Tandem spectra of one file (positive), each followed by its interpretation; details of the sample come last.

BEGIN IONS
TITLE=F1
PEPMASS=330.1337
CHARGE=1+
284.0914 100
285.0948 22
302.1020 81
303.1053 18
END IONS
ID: Ion formula C18H20NO5+; adduct and structure open. Retention 3.8 min.

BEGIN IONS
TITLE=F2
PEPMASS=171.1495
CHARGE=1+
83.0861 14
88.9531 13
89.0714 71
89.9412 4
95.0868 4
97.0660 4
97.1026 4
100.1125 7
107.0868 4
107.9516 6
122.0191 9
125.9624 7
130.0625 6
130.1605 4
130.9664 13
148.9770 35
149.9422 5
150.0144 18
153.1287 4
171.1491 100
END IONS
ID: C9H19N2O+; most likely C9H18N2O as [M+H]+. No structure assigned. Retention 3.6 min.

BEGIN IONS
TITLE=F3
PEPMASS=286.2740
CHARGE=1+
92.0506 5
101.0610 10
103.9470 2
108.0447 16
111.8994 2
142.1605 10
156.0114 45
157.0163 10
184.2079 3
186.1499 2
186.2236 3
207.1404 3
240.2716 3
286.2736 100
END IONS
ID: Ion formula probably C17H36NO2+. Retention 3.6 min.

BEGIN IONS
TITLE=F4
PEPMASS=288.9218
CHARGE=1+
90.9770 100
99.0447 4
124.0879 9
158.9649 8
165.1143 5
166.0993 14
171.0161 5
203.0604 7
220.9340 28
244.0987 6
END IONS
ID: Likely inorganic or metal-containing ion. (p = 0.80). Retention 3.6 min.

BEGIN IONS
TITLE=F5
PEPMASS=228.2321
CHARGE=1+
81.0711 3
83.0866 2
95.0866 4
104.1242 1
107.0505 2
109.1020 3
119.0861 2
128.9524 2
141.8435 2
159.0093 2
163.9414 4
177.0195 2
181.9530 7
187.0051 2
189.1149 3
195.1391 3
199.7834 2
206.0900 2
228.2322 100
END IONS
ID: Ion formula C14H30NO+; adduct and structure open. This scan alone may not settle the call. Retention 3.7 min.

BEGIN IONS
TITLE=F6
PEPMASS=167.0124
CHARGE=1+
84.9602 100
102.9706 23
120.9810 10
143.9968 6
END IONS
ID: Reads as calcium adduct ion (CaC5H7N2O2+). (p = 0.89). Retention 3.9 min.

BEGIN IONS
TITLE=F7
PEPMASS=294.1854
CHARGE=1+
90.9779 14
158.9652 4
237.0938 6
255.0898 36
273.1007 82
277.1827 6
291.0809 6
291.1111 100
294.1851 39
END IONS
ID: Ion formula C20H24NO+; adduct and structure open. This scan alone may not settle the call. Much of the strong signal is not assigned to this ion. Retention 3.6 min.

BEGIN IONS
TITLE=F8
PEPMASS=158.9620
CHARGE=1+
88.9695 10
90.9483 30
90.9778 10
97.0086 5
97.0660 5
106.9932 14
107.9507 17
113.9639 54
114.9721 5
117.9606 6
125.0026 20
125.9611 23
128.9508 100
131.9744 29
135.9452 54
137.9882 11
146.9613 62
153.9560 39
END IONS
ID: Likely inorganic or metal-containing ion. (p = 0.80). Retention 3.6 min.

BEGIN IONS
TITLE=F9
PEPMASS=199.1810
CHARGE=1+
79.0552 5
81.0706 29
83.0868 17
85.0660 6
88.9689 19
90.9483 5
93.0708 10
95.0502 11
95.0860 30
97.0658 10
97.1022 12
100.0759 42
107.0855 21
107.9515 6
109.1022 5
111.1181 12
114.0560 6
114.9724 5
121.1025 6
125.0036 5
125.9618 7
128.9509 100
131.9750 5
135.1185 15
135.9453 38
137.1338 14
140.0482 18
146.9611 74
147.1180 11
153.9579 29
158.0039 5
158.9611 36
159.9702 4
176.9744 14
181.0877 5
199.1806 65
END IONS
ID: Ion formula probably C11H23N2O+. The call may need more than this one scan. Much of the strong signal is not assigned to this ion. Retention 3.7 min.

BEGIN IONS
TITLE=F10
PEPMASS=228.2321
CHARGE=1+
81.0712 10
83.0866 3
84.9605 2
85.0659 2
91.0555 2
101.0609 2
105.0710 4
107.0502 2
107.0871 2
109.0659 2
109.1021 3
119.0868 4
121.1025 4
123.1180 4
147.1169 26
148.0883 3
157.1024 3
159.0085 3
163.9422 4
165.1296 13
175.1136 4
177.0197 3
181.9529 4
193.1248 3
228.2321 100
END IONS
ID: Ion formula C14H30NO+; adduct and structure open. This scan alone may not settle the call. Retention 3.6 min.

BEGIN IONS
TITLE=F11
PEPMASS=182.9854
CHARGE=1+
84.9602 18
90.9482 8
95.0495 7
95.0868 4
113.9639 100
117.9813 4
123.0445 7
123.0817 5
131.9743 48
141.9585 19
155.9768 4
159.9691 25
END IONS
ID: Likely inorganic or metal-containing ion. (p = 0.80). Retention 3.5 min.

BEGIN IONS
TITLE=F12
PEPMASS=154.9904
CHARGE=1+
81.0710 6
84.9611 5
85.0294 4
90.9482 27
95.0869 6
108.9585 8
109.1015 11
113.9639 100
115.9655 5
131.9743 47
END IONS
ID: Reads as iron adduct ion (FeC4H7N2O+). (p = 0.92). Retention 3.6 min.

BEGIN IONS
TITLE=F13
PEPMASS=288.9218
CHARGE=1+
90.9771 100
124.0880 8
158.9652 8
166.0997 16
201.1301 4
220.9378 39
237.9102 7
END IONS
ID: Likely inorganic or metal-containing ion. (p = 0.80). Retention 3.7 min.

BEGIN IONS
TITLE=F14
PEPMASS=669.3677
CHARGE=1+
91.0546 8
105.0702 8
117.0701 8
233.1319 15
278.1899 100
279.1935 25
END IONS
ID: Ion formula C42H50N2NaO4+; adduct and structure open. Retention 3.9 min.

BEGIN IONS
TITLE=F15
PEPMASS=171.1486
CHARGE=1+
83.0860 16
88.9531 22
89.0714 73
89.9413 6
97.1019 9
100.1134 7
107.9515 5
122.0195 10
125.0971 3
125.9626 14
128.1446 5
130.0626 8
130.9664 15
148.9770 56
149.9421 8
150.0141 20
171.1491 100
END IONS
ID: Ion formula C9H19N2O+; adduct and structure open. This scan alone may not settle the call. Retention 3.7 min.

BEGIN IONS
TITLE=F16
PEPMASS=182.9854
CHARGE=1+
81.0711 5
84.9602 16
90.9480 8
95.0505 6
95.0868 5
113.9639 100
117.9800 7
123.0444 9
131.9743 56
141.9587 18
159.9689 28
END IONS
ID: Likely inorganic or metal-containing ion. (p = 0.80). Retention 3.6 min.

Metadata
Mass spectrometer: Orbitrap (Q-Exactive)
Preparation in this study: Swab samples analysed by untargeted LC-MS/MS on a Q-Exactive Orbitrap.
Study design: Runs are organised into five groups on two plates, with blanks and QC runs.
Run type: pooled QC
